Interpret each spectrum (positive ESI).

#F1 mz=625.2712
"117.092","19"[C6H13O2+] "133.087","24" "177.114","15" "519.244","25"
"520.248","11" "535.233","16"[C32H31N4O4+] "549.259","17" "592.277","11"
"593.247","22"[C34H33N4O6+] "594.246","11" "607.265","12"[C35H35N4O6+] "608.268","35"
"609.271","18" "625.271","100"[C35H37N4O7+ precursor]
Which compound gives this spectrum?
Ion C35H37N4O7+, likely [M+H]+ of C35H36N4O7; structure open. Retention time: 22.5 min.

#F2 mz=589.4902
"117.092","15"[C6H13O2+] "124.083","11" "133.087","11" "163.150","9"[C12H19+]
"175.135","9" "243.214","14"[C18H27+] "261.225","25"[C18H29O+] "311.260","33"[C19H35O3+]
"313.274","24"[C19H37O3+] "335.260","26"[C21H35O3+] "497.441","9"[C34H57O2+] "571.477","31"[C37H63O4+]
"572.482","12" "589.488","100"[C37H65O5+ precursor]
Annotation?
Ion C37H65O5+, likely [M+H]+ of C37H64O5; structure open. Likely class: Glycerolipids. Retention time: 22.5 min.

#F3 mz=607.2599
"102.068","7"[C3H8N3O+] "117.091","21"[C6H13O2+] "124.082","6" "133.086","25"
"146.096","6" "155.101","5" "177.114","20" "221.141","7"
"313.273","5" "547.262","7" "605.250","6" "605.412","7"
"605.463","6" "607.260","100"[C35H35N4O6+ precursor]
What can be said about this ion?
Ion formula probably C35H35N4O6+. Another ion of the same compound would help confirm this. Retention time: 22.5 min.

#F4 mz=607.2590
"102.068","3" "117.091","5"[C6H13O2+] "124.081","2" "133.087","6"
"155.098","2" "166.089","1" "177.113","3" "188.105","2"[C7H14N3O3+]
"547.236","3"[C33H31N4O4+] "549.273","2" "579.257","2" "605.234","1"
"605.478","1" "607.257","100"[C35H35N4O6+ precursor]
What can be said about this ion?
Ion formula probably C35H35N4O6+. Another ion of the same compound would help confirm this. Retention time: 22.6 min.

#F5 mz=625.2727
"117.091","32"[C6H13O2+] "124.082","23" "133.087","31" "175.133","17"
"177.114","18" "519.245","20" "535.230","16"[C33H31N2O5+] "536.244","20"
"549.251","17"[C33H33N4O4+] "593.241","28"[C34H33N4O6+] "606.264","17" "608.266","70"
"609.269","27" "625.269","100"[C35H37N4O7+ precursor]
What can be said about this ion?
Ion C35H37N4O7+, likely [M+H]+ of C35H36N4O7; structure open. Retention time: 22.6 min.

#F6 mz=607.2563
"102.068","6"[C3H8N3O+] "117.092","10"[C6H13O2+] "124.084","7" "133.086","13"
"155.100","7" "166.093","4" "175.135","6" "199.126","5"[C13H15N2+]
"275.202","5" "313.275","8" "547.233","4"[C34H31N2O5+] "587.468","4"
"605.411","6" "607.258","100"[C35H35N4O6+ precursor]
Which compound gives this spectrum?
Ion formula probably C35H35N4O6+. Another ion of the same compound would help confirm this. Retention time: 22.7 min.

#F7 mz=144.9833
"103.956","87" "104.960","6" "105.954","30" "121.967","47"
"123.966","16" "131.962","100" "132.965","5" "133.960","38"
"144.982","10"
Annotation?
Reads as inorganic or metal-containing ion. Retention time: 28.5 min.

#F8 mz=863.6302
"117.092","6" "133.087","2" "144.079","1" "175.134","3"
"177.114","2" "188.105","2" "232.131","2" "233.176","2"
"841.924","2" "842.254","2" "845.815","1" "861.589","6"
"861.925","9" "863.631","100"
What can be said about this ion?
Unassigned. Retention time: 29.4 min.

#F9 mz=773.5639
"117.092","100"[C6H13O2+] "133.087","96" "144.078","29" "166.091","50"
"175.134","44" "177.113","61" "188.105","44" "210.117","23"
"221.140","25" "232.131","24" "771.505","33" "771.707","54"
"771.907","73" "772.015","28"
What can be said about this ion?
Ion C39H81O14+, likely [M+H]+ of C39H80O14; structure open. Likely class: Organooxygen compounds. Retention time: 29.4 min.

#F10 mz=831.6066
"97.102","17"[C7H13+] "117.092","100"[C6H13O2+] "133.087","80" "144.078","34"
"166.093","39" "175.134","54" "177.113","71" "188.104","38"
"210.119","35" "221.140","29" "232.132","28" "233.176","22"
"254.144","18" "737.510","20"
Annotation?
Ion C42H87O15+, likely [M+H]+ of C42H86O15; structure open. This scan alone may not settle the call. Retention time: 29.6 min.
Chance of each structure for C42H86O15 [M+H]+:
  CC(O)COC(C)COC(C)COC(C)COC(C)COC(C)COC(C)COC(C)COC(C)COC(C)COC(C)COC(C)COC(C)COC(C)CO 13%
  something else 87%

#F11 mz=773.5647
"97.102","27"[C7H13+] "117.092","95"[C6H13O2+] "124.085","22" "133.087","100"
"144.078","31" "166.091","40" "175.135","50" "177.114","92"
"188.105","41" "210.117","25" "221.141","24" "233.176","25"
"771.513","23" "771.911","45"
Which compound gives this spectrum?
Ion C39H81O14+, likely [M+H]+ of C39H80O14; structure open. Likely class: Organooxygen compounds. Retention time: 29.6 min.

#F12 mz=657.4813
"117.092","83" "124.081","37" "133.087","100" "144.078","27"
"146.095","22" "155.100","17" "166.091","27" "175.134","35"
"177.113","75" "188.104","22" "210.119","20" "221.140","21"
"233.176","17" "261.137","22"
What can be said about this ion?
Not annotated. Retention time: 29.7 min.

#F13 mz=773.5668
"117.092","91"[C6H13O2+] "124.083","18" "133.088","100" "144.077","28"
"155.100","17" "166.091","24" "175.135","44" "177.114","72"
"188.105","27" "210.119","16" "221.139","27" "233.177","22"
"771.508","19" "771.909","21"
What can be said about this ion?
Ion C39H81O14+, likely [M+H]+ of C39H80O14; structure open. Likely class: Organooxygen compounds. Retention time: 29.8 min.

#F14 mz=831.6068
"117.092","100"[C6H13O2+] "133.087","90" "144.079","19" "146.094","15"
"155.100","16" "166.092","24" "175.135","52" "177.114","71"
"188.104","31" "199.129","18" "210.115","25" "221.138","16"
"232.131","24" "233.177","21"
What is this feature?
Ion C42H87O15+, likely [M+H]+ of C42H86O15; structure open. This scan alone may not settle the call. Retention time: 29.8 min.
Chance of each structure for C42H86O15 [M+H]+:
  CC(O)COC(C)COC(C)COC(C)COC(C)COC(C)COC(C)COC(C)COC(C)COC(C)COC(C)COC(C)COC(C)COC(C)CO 13%
  something else 87%

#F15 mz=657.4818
"102.068","25" "111.119","19"[C8H15+] "117.092","76"[C6H13O2+] "124.082","31"
"133.087","100" "144.079","37" "146.095","30" "155.102","28"
"166.090","48" "175.134","46" "177.114","73" "188.103","24"
"210.119","21" "233.175","22"
Which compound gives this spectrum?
Ion formula probably C33H69O12+. The call may need more than this one scan. Retention time: 29.8 min.
Chance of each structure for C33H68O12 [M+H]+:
  PPG (11), CC(O)COC(C)COC(C)COC(C)COC(C)COC(C)COC(C)COC(C)COC(C)COC(C)COC(C)CO 37%
  something else 63%

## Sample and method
Organism or sample type: Nostoc calcicola
Instrument: impact
Preparation in this study: Cyanobacterial extracts fractionated by activity-guided chromatography; bioactive fractions analysed by LC-HRMS/MS (Bruker impact QTOF) and GNPS dereplication.
Fraction: BB7
Dataset: Fractionation of strain 142 and 5
